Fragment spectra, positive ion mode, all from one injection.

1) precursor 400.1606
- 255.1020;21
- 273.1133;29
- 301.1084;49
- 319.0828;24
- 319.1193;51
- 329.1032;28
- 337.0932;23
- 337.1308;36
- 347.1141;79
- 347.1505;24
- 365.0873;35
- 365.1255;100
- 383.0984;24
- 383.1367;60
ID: Ion formula C18H26NO9+; adduct and structure open. This scan alone may not settle the call. Elutes at 2.9 min.

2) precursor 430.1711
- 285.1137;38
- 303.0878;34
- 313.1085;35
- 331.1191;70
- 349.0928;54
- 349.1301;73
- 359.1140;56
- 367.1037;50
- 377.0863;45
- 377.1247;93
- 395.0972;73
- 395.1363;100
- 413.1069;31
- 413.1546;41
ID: Ion C19H28NO10+, likely [M+NH4]+ of C19H24O10; structure open. Elutes at 2.9 min.

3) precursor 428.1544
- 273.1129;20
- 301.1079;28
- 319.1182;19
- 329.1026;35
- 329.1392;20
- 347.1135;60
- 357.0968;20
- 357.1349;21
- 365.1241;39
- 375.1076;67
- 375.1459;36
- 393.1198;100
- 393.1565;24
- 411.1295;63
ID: Ion C19H26NO10+, likely [M+NH4]+ of C19H22O10; structure open. Confidence 0.90. Elutes at 2.9 min.
Annotated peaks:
m/z 411.1295 C19H23O10+ (NH3 lost)
m/z 375.1076 C19H19O8+ (2 H2O + NH3 lost)
m/z 365.1241 C18H21O8+ (CH5NO2 lost)
m/z 357.0968 C19H17O7+ (H9NO3 lost)
m/z 347.1135 C18H19O7+ (CH7NO3 lost)
m/z 329.1026 C18H17O6+ (CH9NO4 lost)
m/z 319.1182 C17H19O6+
m/z 301.1079 C17H17O5+
m/z 273.1129 C16H17O4+

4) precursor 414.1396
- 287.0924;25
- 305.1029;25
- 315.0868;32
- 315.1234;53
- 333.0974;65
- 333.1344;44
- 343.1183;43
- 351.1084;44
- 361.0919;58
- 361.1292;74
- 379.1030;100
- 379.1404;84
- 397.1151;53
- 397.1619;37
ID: Ion C18H24NO10+, likely [M+NH4]+ of C18H20O10; structure open. Confidence 0.89. Elutes at 2.9 min.
Annotated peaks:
m/z 379.1030 C18H19O9+ (H2O + NH3 lost)
m/z 361.0919 C18H17O8+ (2 H2O + NH3 lost)
m/z 351.1084 C17H19O8+ (CH5NO2 lost)
m/z 333.0974 C17H17O7+ (CH7NO3 lost)
m/z 315.0868 C17H15O6+ (CH9NO4 lost)
m/z 305.1029 C16H17O6+
m/z 287.0924 C16H15O5+

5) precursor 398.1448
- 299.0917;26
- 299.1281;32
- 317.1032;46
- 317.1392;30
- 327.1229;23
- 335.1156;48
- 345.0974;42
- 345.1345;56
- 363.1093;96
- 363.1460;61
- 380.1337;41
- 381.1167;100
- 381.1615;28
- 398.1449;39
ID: Ion formula C18H24NO9+; adduct and structure open. Elutes at 2.9 min.

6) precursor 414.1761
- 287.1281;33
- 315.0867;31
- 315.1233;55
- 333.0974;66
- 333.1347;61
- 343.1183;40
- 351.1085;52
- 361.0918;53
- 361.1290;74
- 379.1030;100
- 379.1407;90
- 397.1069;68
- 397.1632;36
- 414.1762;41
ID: Ion C19H28NO9+, likely [M+NH4]+ of C19H24O9; structure open. Confidence 0.96. Elutes at 2.9 min.
Annotated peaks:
m/z 414.1762 C19H28NO9+ precursor
m/z 361.1290 C19H21O7+ (2 H2O + NH3 lost)
m/z 351.1085 C17H19O8+ (C2H9NO lost)
m/z 343.1183 C19H19O6+ (H9NO3 lost)
m/z 333.0974 C17H17O7+ (C2H11NO2 lost)
m/z 315.1233 C18H19O5+ (CH9NO4 lost)
m/z 315.0867 C17H15O6+ (C2H13NO3 lost)
m/z 287.1281 C17H19O4+

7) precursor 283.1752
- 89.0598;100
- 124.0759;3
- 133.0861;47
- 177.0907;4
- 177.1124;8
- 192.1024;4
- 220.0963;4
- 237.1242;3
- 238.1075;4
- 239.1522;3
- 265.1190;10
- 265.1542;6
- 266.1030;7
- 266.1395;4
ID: Likely Hexaethylene glycol, OCCOCCOCCOCCOCCOCCO (C12H26O7, [M+H]+). Confidence 0.81. Elutes at 2.9 min.
Structure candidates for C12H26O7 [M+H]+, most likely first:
Hexaethylene glycol, OCCOCCOCCOCCOCCOCCO, p=0.81
other, p=0.19
Annotated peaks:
m/z 177.1124 C8H17O4+ (*CCOCCOCCOCCO)
m/z 133.0861 C6H13O3+ (*CCOCCOCCO)
m/z 89.0598 C4H9O2+ (*CCOCCO)

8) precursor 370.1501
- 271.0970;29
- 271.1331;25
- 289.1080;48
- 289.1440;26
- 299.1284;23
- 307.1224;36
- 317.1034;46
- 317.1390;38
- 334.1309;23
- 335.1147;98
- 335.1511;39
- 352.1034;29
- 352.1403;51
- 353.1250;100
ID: Ion formula C17H24NO8+; adduct and structure open. Elutes at 3.0 min.

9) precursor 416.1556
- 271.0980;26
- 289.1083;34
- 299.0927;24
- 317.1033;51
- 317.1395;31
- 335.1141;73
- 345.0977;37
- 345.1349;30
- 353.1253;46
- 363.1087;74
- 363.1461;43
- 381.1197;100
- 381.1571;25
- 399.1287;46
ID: Ion C18H26NO10+, likely [M+NH4]+ of C18H22O10; structure open. Elutes at 3.0 min.

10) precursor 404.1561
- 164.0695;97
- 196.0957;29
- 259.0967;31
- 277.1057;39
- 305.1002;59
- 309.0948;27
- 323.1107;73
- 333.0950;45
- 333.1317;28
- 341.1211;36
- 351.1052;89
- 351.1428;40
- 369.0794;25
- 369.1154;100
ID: Tentative composition C17H26NO10+. This scan alone may not settle the call. Elutes at 3.0 min.

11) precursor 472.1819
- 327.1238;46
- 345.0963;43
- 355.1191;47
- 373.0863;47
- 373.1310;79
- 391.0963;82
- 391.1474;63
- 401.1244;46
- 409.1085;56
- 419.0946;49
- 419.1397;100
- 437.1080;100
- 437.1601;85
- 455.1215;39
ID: Ion formula C21H30NO11+; adduct and structure open. This scan alone may not settle the call. Elutes at 3.0 min.

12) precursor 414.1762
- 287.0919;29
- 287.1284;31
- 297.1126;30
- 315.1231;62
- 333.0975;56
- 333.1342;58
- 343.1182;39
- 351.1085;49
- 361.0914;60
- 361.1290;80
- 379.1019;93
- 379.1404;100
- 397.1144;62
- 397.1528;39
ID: Ion C19H28NO9+, likely [M+NH4]+ of C19H24O9; structure open. Confidence 0.98. Elutes at 3.0 min.
Annotated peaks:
m/z 361.1290 C19H21O7+ (2 H2O + NH3 lost)
m/z 351.1085 C17H19O8+ (C2H9NO lost)
m/z 343.1182 C19H19O6+ (H9NO3 lost)
m/z 333.1342 C18H21O6+ (CH7NO3 lost)
m/z 333.0975 C17H17O7+ (C2H11NO2 lost)
m/z 315.1231 C18H19O5+ (CH9NO4 lost)
m/z 297.1126 C18H17O4+
m/z 287.1284 C17H19O4+
m/z 287.0919 C16H15O5+

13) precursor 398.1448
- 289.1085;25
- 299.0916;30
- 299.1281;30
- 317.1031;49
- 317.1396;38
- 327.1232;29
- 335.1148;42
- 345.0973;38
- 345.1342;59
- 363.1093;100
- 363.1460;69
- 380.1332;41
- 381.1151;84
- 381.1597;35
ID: Ion formula C18H24NO9+; adduct and structure open. Elutes at 3.0 min.

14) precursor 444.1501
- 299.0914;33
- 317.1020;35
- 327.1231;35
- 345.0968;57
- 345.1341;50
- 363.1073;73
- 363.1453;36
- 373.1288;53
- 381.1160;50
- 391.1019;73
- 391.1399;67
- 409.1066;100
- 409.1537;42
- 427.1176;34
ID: Ion C19H26NO11+, likely [M+NH4]+ of C19H22O11; structure open. Confidence 0.97. Elutes at 3.1 min.
Annotated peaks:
m/z 391.1019 C19H19O9+ (2 H2O + NH3 lost)
m/z 363.1073 C18H19O8+ (CH7NO3 lost)
m/z 345.0968 C18H17O7+ (CH9NO4 lost)
m/z 317.1020 C17H17O6+
m/z 299.0914 C17H15O5+

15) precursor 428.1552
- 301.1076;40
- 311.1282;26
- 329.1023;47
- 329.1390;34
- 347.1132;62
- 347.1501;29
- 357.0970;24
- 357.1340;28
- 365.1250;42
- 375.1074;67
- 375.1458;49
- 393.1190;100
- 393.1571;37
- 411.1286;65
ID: Ion C19H26NO10+, likely [M+NH4]+ of C19H22O10; structure open. Confidence 0.90. Elutes at 3.1 min.
Annotated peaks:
m/z 411.1286 C19H23O10+ (NH3 lost)
m/z 393.1190 C19H21O9+ (H2O + NH3 lost)
m/z 375.1074 C19H19O8+ (2 H2O + NH3 lost)
m/z 357.0970 C19H17O7+ (H9NO3 lost)
m/z 347.1132 C18H19O7+ (CH7NO3 lost)
m/z 329.1023 C18H17O6+ (CH9NO4 lost)
m/z 301.1076 C17H17O5+

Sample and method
Source given for the study: environmental samples
Acquired on: Q Exactive
Study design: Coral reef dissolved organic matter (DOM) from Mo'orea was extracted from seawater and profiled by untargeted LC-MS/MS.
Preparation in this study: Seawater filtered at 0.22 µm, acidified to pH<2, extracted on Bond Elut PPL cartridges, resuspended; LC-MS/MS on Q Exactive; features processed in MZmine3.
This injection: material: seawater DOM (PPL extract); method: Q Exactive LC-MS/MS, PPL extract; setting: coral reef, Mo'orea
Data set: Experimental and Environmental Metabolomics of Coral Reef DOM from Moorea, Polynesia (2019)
